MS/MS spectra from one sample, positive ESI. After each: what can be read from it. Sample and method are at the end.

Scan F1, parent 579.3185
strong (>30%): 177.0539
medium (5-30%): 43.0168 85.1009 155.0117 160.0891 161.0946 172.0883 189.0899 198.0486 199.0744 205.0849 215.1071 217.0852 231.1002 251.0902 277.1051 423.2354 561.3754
Ion C31H47O10+, likely [M+H]+ of C31H46O10; structure open. A better scan would help confirm this. Elutes at 296 s.

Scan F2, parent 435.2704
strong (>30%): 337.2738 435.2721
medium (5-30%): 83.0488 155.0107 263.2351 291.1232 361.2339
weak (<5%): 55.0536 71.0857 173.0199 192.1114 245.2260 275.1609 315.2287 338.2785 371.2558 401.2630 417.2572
Ion C23H40NaO6+, likely [M+Na]+ of C23H40O6; structure open. A better scan would help confirm this. Elutes at 311 s.

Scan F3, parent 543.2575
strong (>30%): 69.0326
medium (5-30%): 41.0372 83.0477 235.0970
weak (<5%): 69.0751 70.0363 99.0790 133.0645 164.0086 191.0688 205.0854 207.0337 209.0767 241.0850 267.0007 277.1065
Ion C28H40NaO9+, likely [M+Na]+ of C28H40O9; structure open. A better scan would help confirm this. Elutes at 304 s.

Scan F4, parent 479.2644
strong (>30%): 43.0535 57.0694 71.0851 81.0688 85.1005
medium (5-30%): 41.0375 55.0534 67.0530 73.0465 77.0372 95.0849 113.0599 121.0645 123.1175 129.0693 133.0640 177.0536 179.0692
Fragments: 133.0640 C9H9O+, 85.1005 C6H13+, 81.0688 C6H9+, 71.0851 C5H11+, 57.0694 C4H9+, 43.0535 C3H7+. Best ion formula, uncertain: C26H39O8+. Elutes at 310 s.

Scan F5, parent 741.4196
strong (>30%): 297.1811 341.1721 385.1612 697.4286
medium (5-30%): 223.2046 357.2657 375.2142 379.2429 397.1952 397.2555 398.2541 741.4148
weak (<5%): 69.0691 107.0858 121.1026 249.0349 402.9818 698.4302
Best ion formula, uncertain: C40H62NaO11+. A better scan would help confirm this. Elutes at 303 s.

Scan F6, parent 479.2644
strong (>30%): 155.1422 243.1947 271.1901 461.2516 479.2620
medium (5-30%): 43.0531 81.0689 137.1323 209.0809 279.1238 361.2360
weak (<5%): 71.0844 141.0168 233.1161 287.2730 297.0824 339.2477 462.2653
Best ion formula, uncertain: C26H39O8+. A better scan would help confirm this. Elutes at 310 s.

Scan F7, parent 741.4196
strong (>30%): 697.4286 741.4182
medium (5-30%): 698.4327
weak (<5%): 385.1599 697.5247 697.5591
Best ion formula, uncertain: C40H62NaO11+. A better scan would help confirm this. Elutes at 305 s.

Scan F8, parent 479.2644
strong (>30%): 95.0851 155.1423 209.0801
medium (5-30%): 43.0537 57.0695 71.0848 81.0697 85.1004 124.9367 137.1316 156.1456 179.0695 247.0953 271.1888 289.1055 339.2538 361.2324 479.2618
Best ion formula, uncertain: C26H39O8+. Elutes at 310 s.

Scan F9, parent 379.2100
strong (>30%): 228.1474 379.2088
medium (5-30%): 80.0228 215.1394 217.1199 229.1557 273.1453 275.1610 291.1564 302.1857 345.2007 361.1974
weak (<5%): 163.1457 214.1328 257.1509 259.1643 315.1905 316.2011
Assigned ions: 361.1974 C19H30NaO5+, 273.1453 C15H22NaO3+. Ion C19H32NaO6+, likely [M+Na]+ of C19H32O6; structure open. Elutes at 301 s.

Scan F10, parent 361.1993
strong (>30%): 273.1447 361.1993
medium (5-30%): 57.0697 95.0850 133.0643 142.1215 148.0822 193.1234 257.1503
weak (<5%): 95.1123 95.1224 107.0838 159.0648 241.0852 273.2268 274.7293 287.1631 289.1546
Best ion formula, uncertain: C19H30NaO5+. Elutes at 302 s.

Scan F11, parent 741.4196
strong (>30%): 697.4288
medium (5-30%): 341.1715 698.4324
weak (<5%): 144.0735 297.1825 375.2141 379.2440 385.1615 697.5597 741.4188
Best ion formula, uncertain: C40H62NaO11+. A better scan would help confirm this. Elutes at 305 s.

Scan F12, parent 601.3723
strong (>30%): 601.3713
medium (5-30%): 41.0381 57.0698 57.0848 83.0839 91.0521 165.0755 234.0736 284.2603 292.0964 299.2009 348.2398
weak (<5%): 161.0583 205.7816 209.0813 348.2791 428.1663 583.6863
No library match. No formula scored well. Fragments with one fitting formula: 57.0698 C4H9+, 41.0381 C3H5+. Elutes at 298 s.

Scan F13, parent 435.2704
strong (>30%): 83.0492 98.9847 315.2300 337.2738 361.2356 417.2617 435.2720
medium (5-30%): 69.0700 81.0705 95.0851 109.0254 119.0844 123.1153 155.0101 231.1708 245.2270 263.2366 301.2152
Peaks explained: 417.2617 C23H38NaO5+, 337.2738 C21H37O3+, 231.1708 C14H24NaO+, 109.0254 C4H6NaO2+, 95.0851 C7H11+, 83.0492 C5H7O+. Ion C23H40NaO6+, likely [M+Na]+ of C23H40O6; structure open. Elutes at 311 s.

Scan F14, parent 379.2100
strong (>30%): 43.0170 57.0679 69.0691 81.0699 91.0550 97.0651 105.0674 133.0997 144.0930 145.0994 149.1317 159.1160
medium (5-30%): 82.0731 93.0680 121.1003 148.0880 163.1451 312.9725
Fragment formulas: 159.1160 C12H15+, 43.0170 C2H3O+. Best ion formula, uncertain: C19H32NaO6+. Elutes at 300 s.

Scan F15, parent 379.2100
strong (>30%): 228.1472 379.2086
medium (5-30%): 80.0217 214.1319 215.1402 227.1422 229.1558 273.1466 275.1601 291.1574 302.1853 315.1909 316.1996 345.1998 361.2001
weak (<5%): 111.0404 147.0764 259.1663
Ion C19H32NaO6+, likely [M+Na]+ of C19H32O6; structure open. Elutes at 299 s.

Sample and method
Species: Thapsia garganica
Preparation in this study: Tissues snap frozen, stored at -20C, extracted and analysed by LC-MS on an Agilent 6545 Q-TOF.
Study: Thapsia Chemical Defense
Repository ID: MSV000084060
